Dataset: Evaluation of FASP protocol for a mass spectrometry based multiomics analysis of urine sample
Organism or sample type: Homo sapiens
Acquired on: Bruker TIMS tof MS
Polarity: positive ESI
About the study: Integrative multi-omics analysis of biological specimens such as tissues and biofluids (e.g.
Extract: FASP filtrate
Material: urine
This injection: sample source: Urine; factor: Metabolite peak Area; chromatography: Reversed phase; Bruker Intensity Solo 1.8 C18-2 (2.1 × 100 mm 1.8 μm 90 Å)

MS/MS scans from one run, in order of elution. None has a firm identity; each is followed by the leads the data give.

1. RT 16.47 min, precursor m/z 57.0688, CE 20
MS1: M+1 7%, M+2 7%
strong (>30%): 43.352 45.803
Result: Ion formula C4H9+; adduct and structure open. May be an in-source fragment. Much of the strong signal is not assigned to this ion.

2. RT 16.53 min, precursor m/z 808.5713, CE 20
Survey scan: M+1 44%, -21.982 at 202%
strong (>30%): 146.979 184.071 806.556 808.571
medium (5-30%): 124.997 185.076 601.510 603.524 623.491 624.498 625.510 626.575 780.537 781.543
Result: Ion formula probably C44H84NNaO8P+. Class: Glycerophospholipids. This ion alone may not settle the call.

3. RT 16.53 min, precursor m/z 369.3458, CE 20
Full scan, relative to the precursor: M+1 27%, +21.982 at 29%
strong (>30%): 45.032 53.040 [C4H5+] 55.053 [C4H7+] 67.054 [C5H7+] 67.075 71.086 [C5H11+] 95.083 135.115 [C10H15+] 147.117 [C11H15+] 161.130 [C12H17+] 163.143 166.164 217.191 [C16H25+] 369.344
Result: Ion formula probably C27H45+. This scan alone may not settle the call.

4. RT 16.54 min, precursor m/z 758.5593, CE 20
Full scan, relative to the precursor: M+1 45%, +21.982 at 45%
strong (>30%): 184.071 [C5H15NO4P+]
medium (5-30%): 758.559 [C42H81NO8P+ precursor]
weak (<5%): 124.998 [C2H6O4P+] 185.075
Result: Likely the lipid PC 34:2 (C42H80NO8P, [M+H]+). This scan alone may not settle the call.

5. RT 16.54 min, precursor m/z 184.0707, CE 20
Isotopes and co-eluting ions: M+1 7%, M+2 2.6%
strong (>30%): 58.063 [C3H8N+]
medium (5-30%): 44.553 46.413 51.854 52.781 54.755 59.612 60.558 61.491 64.970 69.349 120.230 125.597 146.126
Result: Ion formula probably C5H15NO4P+. May be an in-source fragment.

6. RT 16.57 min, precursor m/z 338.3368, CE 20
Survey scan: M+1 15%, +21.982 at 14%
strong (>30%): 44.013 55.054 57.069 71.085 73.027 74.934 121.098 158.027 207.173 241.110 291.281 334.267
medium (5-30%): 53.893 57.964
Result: Ion formula probably C22H44NO+. This scan alone may not settle the call. Much of the strong signal is not assigned to this ion.

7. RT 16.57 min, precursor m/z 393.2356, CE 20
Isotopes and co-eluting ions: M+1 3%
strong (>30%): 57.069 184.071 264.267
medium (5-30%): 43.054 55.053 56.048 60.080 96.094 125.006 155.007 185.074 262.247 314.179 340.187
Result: Small ions: 60.080 C3H10N+, 57.069 C4H9+, 56.048 C3H6N+, 55.053 C4H7+, 43.054 C3H7+.

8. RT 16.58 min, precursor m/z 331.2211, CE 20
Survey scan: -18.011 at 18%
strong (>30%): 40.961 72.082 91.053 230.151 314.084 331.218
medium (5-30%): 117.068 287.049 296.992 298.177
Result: Ion formula probably C21H31O3+. This scan alone may not settle the call. Much of the strong signal is not assigned to this ion.

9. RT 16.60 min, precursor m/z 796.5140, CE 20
strong (>30%): 184.071
medium (5-30%): 41.038 [C3H5+] 86.096 [C5H12N+] 124.999 146.980 185.074 780.541 781.541 783.556 784.577 796.515 [C42H80KNO8P+ precursor]
weak (<5%): 186.076 721.467 758.562
Result: Tentatively the lipid PC 34:2 (C42H80NO8P, [M+K]+). This ion alone may not settle the call. The spectrum may be mixed.

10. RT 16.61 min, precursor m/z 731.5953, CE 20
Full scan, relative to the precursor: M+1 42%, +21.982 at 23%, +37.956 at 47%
strong (>30%): 184.070 [C5H15NO4P+]
medium (5-30%): 731.601 [C41H84N2O6P+ precursor]
weak (<5%): 185.075
Result: Ion formula C41H84N2O6P+; adduct and structure open. This scan alone may not settle the call.

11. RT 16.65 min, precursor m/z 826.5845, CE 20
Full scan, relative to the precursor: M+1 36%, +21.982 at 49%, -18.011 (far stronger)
strong (>30%): 184.071 [C5H15NO4P+]
medium (5-30%): 124.998 [C2H6O4P+] 146.980 185.075 305.973 641.502 643.507 765.486 780.540 806.552 807.564 808.577 [C46H83NO8P+ (H2O lost)] 809.578 824.555
Result: Tentatively the lipid PC 38:4;O (C46H84NO9P, [M+H]+).

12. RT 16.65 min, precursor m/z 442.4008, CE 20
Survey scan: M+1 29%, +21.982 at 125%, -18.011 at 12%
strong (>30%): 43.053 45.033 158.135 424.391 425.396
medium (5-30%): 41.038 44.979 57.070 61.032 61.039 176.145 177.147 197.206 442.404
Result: Losses from the precursor: H2O to 424.391. Ranked ion formulas (unconfirmed): C30H52NO+, score 0.92. If right, neutral C30H51NO, [M+H]+. If C30H52NO+: fragment formulas: 424.391 C30H50N+, 57.070 C4H9+, 45.033 C2H5O+, 43.053 C3H7+, 41.038 C3H5+.

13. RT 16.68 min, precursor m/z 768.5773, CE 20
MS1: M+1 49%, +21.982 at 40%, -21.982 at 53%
strong (>30%): 184.071 [C5H15NO4P+]
medium (5-30%): 146.980 575.501 [C37H67O4+] 758.557 759.563 768.583 [C44H83NO7P+ precursor]
weak (<5%): 137.130 [C10H17+] 185.074 239.228 597.478 [C32H70O7P+] 760.560
Result: Ion formula probably C44H83NO7P+. This scan alone may not settle the call.

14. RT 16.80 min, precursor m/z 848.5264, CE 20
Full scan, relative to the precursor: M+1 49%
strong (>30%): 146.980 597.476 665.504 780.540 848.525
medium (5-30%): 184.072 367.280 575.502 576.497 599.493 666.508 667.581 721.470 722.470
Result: Unknown.

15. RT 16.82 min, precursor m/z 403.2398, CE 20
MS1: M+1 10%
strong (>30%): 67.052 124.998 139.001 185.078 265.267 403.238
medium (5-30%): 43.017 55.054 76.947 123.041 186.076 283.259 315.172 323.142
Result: Small ions: 55.054 C4H7+, 43.017 C2H3O+.

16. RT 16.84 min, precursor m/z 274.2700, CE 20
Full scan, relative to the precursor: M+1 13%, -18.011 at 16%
strong (>30%): 45.033 [C2H5O+] 62.979 274.270 [C16H36NO2+ precursor]
medium (5-30%): 41.040 [C3H5+] 43.917 103.892 155.059 206.075 224.978 236.204 245.775 250.121 260.855 266.044
Result: Ion formula probably C16H36NO2+. This scan alone may not settle the call.

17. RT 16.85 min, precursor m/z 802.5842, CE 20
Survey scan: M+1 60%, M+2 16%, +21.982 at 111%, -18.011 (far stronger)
strong (>30%): 184.070 [C5H15NO4P+]
medium (5-30%): 146.981 166.060 [C5H13NO3P+] 597.479 [C32H70O7P+] 601.514 [C39H69O4+] 621.480 623.497 780.537 784.573 [C44H83NO8P+ (H2O lost)] 785.574 800.659
weak (<5%): 123.115 [C9H15+] 575.493 781.546
Result: C44H85NO9P+; most likely C44H84NO9P as [M+H]+. No structure assigned.

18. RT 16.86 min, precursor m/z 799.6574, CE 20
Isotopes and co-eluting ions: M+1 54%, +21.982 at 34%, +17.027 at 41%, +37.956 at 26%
strong (>30%): 184.071 [C5H15NO4P+]
medium (5-30%): 124.998 185.074 780.546 784.571 797.513 799.660 [C46H92N2O6P+ precursor]
weak (<5%): 146.979 597.479 653.594
Result: C46H92N2O6P+; most likely C46H91N2O6P as [M+H]+. No structure assigned.

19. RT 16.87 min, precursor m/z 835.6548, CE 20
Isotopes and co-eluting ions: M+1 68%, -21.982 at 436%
strong (>30%): 146.979 184.072 652.592 653.593 835.660 [C47H93N2NaO6P+ precursor]
medium (5-30%): 124.999 612.597 [C40H79NNaO+] 651.511 651.529 654.605 776.585 [C44H84NNaO6P+ (C3H9N lost)] 777.585 [C43H83N2NaO6P+ (C4H10 lost)] 833.578 833.637
Result: Ion formula C47H93N2NaO6P+; adduct and structure open. This scan alone may not settle the call.

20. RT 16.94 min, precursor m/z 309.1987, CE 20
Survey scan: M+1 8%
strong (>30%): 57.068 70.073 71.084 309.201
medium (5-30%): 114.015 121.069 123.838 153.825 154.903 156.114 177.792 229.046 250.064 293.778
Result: Small ions: 71.084 C5H11+, 57.068 C4H9+.

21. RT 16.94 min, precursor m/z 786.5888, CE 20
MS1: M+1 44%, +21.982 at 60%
strong (>30%): 184.071 [C5H15NO4P+]
medium (5-30%): 185.075 784.574 786.588 [C44H85NO8P+ precursor]
weak (<5%): 124.997
Result: Ion formula probably C44H85NO8P+. Class: Glycerophospholipids. This scan alone may not settle the call.

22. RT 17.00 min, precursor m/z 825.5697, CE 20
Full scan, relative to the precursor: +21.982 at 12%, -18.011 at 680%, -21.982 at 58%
strong (>30%): 184.071 [C5H15NO4P+] 641.501 808.577 825.571 [C45H82N2O9P+ precursor]
medium (5-30%): 146.980 162.953 [C2N2O5P+] 765.493 780.533 805.545 806.560 809.571 810.589 823.556 823.648
Result: Ion formula probably C45H82N2O9P+.

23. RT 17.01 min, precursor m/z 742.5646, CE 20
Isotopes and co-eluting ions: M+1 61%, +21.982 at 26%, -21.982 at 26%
strong (>30%): 184.071 [C5H15NO4P+]
medium (5-30%): 67.054 [C5H7+] 107.084 [C8H11+] 177.106 185.073 373.196 375.197 600.494 725.540 [C42H78O7P+ (NH3 lost)] 742.565 [C42H81NO7P+ precursor]
weak (<5%): 165.010 226.946 310.906 601.518 [C39H69O4+]
Result: C42H81NO7P+; most likely C42H80NO7P as [M+H]+. No structure assigned.

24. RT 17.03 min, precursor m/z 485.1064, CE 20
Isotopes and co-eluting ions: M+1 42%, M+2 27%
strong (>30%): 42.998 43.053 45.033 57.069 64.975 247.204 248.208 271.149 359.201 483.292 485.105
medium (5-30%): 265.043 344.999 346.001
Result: Small ions: 57.069 C4H9+, 45.033 C2H5O+, 43.053 C3H7+.

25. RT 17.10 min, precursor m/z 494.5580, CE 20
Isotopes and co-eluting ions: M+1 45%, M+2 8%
strong (>30%): 494.560 [C34H72N+ precursor]
medium (5-30%): 45.032 46.064 [C2H8N+] 57.069 [C4H9+] 58.065 [C3H8N+] 270.313 [C18H40N+]
weak (<5%): 100.943 169.992 244.921 293.266 348.138 382.345 407.036 437.343
Result: Ion formula probably C34H72N+. This scan alone may not settle the call.
Possible structures for C34H72N [M]+ (probability): Dihexadecyldimethylammonium, CCCCCCCCCCCCCCCC[N+](C)(C)CCCCCCCCCCCCCCCC 0.17 | other 0.83

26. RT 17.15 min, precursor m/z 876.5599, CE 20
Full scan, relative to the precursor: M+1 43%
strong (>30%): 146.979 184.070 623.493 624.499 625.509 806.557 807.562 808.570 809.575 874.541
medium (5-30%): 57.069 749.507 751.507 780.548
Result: Small ions: 57.069 C4H9+.

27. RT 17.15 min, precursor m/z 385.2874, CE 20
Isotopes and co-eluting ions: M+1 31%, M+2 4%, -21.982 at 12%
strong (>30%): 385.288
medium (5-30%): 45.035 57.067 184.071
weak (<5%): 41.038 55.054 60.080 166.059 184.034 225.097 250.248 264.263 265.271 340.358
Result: Small ions: 60.080 C3H10N+, 55.054 C4H7+, 45.035 C2H5O+, 41.038 C3H5+.

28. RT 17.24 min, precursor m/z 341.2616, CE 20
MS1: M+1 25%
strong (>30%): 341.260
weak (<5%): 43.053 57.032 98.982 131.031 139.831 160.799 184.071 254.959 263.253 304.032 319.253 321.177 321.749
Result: Small ions: 57.032 C3H5O+, 43.053 C3H7+.

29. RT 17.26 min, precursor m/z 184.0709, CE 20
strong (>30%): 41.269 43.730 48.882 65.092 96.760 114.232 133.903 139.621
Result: Ion formula probably C5H15NO4P+. This scan alone may not settle the call. Much of the strong signal is not assigned to this ion.
